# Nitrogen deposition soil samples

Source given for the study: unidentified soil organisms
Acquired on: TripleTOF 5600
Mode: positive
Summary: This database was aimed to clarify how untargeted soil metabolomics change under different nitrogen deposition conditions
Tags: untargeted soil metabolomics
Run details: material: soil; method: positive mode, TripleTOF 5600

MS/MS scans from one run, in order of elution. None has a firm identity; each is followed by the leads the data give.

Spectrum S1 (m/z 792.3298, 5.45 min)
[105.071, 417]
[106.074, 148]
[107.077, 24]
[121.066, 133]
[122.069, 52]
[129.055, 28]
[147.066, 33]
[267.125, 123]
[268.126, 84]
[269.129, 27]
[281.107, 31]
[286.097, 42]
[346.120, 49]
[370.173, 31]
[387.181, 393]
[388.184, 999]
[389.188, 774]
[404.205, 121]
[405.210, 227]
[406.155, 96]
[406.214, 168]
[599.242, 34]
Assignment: Fragments with one fitting formula: 121.066 C8H9O+, 105.071 C8H9+.

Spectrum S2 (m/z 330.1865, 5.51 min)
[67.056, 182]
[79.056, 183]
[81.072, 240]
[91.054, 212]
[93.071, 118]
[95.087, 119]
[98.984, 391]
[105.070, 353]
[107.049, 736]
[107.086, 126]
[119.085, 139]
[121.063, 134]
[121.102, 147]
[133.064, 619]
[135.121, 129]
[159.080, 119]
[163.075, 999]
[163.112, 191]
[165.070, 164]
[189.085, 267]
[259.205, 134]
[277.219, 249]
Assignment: Fragments with one fitting formula: 121.102 C9H13+, 107.086 C8H11+, 95.087 C7H11+, 93.071 C7H9+, 67.056 C5H7+.

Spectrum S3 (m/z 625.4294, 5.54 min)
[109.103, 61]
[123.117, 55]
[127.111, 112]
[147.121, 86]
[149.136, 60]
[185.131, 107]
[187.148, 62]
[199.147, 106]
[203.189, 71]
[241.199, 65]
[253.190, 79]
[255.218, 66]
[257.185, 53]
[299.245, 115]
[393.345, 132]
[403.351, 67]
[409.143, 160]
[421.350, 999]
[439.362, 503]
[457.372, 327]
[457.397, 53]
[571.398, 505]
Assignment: Best ion formula, uncertain: C35H61O9+. Confidence 0.74.
Candidates for C35H60O9 [M+H]+, with the chance of each: 13% CC(CCC(O)C(C)(C)O)C1C(O)CC2(C)C3CC(O)C4C(C)(C)C(OC5OCC(O)C(O)C5O)CCC45CC35CCC12C; 6% CC(CCC(O)C(C)(C)O)C1C(O)CC2(C)C3CC(OC4OCC(O)C(O)C4O)C4C(C)(C)C(O)CCC45CC35CCC12C; 4% CC(CCC(O)C(C)(C)O)C1C(O)C(O)C2(C)C3CCC4C(C)(C)C(OC5OCC(O)C(O)C5O)CCC45CC35CCC12C; 77% something else
Assigned peaks: 109.103 C8H13+; 123.117 C9H15+; 127.111 C8H15O+; 187.148 C14H19+; 199.147 C15H19+; 421.350 C23H49O6+; 457.372 C30H49O3+; 571.398 C35H55O6+

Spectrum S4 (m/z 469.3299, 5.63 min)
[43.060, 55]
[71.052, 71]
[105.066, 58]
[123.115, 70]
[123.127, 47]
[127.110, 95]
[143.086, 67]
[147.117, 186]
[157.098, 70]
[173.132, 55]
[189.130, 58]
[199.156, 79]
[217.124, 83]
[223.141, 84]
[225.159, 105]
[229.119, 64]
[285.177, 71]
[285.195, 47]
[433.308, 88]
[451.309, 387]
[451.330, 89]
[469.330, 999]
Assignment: Best ion formula, uncertain: C30H45O4+. Another ion of the same compound would help confirm this.

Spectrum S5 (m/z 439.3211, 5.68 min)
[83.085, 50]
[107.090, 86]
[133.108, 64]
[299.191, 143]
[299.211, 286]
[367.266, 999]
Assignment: Best ion formula, uncertain: C29H43O3+. May be an in-source fragment. Confidence 0.69.
Assigned peaks: 83.085 C6H11+; 367.266 C25H35O2+

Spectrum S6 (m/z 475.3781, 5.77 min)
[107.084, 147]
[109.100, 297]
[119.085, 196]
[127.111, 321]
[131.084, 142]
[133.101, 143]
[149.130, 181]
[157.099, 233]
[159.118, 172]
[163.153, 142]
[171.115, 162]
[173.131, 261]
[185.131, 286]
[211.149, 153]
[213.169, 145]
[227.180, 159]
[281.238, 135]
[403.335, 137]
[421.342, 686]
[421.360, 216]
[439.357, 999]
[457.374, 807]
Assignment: Best ion formula, uncertain: C30H51O4+. Another ion of the same compound would help confirm this.

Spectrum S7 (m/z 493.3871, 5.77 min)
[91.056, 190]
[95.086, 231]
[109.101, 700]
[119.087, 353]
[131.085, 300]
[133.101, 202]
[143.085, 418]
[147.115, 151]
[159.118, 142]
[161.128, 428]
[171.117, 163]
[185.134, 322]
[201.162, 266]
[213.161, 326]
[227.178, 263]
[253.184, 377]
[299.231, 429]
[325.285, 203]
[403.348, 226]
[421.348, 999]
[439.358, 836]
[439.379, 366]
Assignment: Best ion formula, uncertain: C30H53O5+. Confidence 0.59.
Candidates for C30H52O5 [M+H]+, with the chance of each: 14% CC(CCC(O)C(C)(C)O)C1C(O)CC2(C)C3CC(O)C4C(C)(C)C(O)CCC45CC35CCC12C; 86% something else
Assigned peaks: 95.086 C7H11+; 109.101 C8H13+; 119.087 C9H11+; 131.085 C10H11+; 133.101 C10H13+; 143.085 C11H11+; 159.118 C12H15+; 171.117 C13H15+; 185.134 C14H17+; 421.348 C30H45O+; 439.358 C30H47O2+; 439.379 C27H51O4+

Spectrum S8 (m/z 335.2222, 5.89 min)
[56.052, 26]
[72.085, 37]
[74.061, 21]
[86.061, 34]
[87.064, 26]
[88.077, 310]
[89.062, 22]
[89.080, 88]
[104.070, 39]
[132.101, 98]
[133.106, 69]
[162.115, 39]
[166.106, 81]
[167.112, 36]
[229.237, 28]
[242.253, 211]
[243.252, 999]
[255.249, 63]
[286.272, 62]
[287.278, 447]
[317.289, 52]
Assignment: Best ion formula, uncertain: C18H32NaO4+. Another ion of the same compound would help confirm this.
